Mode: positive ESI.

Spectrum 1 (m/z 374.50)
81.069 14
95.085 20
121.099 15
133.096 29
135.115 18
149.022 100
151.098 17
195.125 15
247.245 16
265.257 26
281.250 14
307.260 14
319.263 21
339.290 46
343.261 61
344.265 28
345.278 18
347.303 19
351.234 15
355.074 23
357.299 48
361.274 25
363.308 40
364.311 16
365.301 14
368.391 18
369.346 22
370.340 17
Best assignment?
Reads as siloxane background ion. A better scan would help confirm this. Confidence 0.93. Eluted at 22.4 min.

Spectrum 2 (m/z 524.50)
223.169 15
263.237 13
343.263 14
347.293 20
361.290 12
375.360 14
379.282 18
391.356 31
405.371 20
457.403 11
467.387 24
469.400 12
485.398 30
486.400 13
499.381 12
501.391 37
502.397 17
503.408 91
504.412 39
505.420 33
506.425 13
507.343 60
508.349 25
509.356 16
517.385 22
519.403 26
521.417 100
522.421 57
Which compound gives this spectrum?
Reads as siloxane background ion. A better scan would help confirm this. Confidence 0.93. Eluted at 22.4 min.

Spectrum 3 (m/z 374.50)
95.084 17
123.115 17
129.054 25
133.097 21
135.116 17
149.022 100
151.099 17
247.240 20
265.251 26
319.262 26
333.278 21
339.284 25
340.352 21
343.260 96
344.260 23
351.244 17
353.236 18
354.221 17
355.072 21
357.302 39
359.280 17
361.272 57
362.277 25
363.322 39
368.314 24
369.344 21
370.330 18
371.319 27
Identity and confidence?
Reads as siloxane background ion. A better scan would help confirm this. Confidence 0.93. Eluted at 22.4 min.

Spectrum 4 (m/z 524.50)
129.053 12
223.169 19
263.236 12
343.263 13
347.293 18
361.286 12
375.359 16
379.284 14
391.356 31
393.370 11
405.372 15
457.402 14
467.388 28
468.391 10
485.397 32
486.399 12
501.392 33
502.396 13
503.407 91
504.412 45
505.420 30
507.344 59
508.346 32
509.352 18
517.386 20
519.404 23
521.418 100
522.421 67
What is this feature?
Reads as siloxane background ion. A better scan would help confirm this. Confidence 0.93. Eluted at 22.4 min.

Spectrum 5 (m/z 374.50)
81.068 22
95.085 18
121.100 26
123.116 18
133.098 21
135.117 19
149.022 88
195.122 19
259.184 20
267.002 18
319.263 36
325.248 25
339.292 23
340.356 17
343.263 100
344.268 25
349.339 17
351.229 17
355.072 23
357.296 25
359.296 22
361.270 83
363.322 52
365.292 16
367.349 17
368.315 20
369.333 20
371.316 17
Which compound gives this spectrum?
Reads as siloxane background ion. A better scan would help confirm this. Confidence 0.93. Eluted at 22.4 min.

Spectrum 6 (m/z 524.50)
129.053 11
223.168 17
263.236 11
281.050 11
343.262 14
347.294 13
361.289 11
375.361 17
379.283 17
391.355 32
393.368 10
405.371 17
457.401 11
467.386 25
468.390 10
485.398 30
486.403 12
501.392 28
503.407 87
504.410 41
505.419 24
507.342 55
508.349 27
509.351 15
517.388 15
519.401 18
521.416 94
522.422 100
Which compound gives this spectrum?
Reads as siloxane background ion. A better scan would help confirm this. Confidence 0.93. Eluted at 22.4 min.

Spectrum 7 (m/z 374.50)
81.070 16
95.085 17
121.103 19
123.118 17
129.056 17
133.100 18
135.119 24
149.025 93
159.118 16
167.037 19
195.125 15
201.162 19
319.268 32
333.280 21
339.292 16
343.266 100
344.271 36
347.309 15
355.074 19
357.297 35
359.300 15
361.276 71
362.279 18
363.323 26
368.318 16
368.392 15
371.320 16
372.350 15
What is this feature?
Reads as siloxane background ion. A better scan would help confirm this. Confidence 0.93. Eluted at 22.4 min.

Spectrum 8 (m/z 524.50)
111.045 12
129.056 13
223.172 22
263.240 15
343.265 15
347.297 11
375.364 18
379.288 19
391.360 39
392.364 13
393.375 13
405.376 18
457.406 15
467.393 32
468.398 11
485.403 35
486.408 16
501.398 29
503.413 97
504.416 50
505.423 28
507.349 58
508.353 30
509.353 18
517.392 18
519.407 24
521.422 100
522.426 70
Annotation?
Reads as siloxane background ion. A better scan would help confirm this. Confidence 0.93. Eluted at 22.4 min.

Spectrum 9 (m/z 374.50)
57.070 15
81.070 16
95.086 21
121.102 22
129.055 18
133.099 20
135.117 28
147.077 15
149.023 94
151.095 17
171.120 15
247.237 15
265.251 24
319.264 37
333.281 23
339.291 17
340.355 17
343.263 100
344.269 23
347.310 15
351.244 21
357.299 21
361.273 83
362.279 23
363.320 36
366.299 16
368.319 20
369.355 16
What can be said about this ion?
Reads as siloxane background ion. A better scan would help confirm this. Confidence 0.93. Eluted at 22.5 min.

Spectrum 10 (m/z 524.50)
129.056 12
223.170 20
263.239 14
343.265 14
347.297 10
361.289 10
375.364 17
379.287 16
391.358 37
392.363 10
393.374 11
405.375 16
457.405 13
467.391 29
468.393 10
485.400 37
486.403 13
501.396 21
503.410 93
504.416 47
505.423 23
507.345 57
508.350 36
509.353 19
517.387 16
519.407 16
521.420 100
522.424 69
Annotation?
Reads as siloxane background ion. A better scan would help confirm this. Confidence 0.93. Eluted at 22.5 min.

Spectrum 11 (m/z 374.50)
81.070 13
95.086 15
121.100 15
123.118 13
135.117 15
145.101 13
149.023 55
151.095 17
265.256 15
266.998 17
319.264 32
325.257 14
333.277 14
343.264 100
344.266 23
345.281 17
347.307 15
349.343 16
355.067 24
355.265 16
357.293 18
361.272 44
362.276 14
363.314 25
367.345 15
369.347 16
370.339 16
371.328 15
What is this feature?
Reads as siloxane background ion. A better scan would help confirm this. Confidence 0.93. Eluted at 22.5 min.

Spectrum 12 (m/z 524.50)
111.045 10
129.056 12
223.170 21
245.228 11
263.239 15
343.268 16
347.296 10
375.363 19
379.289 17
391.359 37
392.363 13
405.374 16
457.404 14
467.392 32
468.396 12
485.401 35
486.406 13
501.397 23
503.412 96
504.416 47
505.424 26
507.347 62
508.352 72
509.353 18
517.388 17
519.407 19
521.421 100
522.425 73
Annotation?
Reads as siloxane background ion. A better scan would help confirm this. Confidence 0.93. Eluted at 22.5 min.

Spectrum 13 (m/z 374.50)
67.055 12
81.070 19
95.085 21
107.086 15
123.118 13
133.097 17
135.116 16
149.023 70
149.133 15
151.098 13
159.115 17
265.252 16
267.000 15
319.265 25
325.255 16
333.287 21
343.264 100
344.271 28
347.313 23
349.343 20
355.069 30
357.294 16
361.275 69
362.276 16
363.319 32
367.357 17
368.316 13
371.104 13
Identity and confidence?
Reads as siloxane background ion. A better scan would help confirm this. Confidence 0.93. Eluted at 22.5 min.

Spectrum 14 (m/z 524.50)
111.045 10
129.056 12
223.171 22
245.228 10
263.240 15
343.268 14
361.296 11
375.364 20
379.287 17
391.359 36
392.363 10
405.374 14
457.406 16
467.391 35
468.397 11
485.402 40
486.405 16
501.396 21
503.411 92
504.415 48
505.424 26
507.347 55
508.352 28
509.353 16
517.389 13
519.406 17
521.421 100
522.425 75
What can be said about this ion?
Reads as siloxane background ion. A better scan would help confirm this. Confidence 0.93. Eluted at 22.5 min.

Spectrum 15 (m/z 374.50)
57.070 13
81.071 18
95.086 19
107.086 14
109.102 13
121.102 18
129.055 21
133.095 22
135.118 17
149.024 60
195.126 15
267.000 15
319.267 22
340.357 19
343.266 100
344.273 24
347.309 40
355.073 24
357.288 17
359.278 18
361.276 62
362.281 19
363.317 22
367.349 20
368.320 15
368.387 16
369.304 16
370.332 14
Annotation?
Reads as siloxane background ion. A better scan would help confirm this. Confidence 0.93. Eluted at 22.5 min.

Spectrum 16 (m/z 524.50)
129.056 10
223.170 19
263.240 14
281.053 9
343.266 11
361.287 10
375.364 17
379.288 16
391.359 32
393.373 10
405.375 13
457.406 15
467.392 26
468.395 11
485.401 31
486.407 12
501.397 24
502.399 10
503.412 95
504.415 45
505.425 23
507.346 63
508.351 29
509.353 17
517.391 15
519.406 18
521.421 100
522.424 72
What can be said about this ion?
Reads as siloxane background ion. A better scan would help confirm this. Confidence 0.93. Eluted at 22.5 min.

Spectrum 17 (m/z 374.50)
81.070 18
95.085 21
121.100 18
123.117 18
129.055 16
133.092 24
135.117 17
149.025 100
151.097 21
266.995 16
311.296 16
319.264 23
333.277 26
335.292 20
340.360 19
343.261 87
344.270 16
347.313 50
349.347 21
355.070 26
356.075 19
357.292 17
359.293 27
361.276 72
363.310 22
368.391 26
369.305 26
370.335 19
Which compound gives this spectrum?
Reads as siloxane background ion. A better scan would help confirm this. Confidence 0.93. Eluted at 22.5 min.

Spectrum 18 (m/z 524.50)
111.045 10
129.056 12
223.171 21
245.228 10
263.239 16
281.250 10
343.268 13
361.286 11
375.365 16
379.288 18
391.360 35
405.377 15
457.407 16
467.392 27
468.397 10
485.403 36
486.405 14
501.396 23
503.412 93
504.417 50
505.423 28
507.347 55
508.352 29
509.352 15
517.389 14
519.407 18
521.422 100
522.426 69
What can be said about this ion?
Reads as siloxane background ion. A better scan would help confirm this. Confidence 0.93. Eluted at 22.5 min.

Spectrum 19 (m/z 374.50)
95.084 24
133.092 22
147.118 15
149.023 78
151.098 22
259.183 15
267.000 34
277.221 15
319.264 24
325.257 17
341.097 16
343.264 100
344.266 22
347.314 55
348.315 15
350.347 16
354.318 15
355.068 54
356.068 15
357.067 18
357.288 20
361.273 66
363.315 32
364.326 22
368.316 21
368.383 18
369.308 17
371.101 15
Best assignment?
Reads as siloxane background ion. A better scan would help confirm this. Confidence 0.93. Eluted at 22.5 min.

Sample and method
Source: Homo sapiens
Mass spectrometer: TripleTOF 5600+
Run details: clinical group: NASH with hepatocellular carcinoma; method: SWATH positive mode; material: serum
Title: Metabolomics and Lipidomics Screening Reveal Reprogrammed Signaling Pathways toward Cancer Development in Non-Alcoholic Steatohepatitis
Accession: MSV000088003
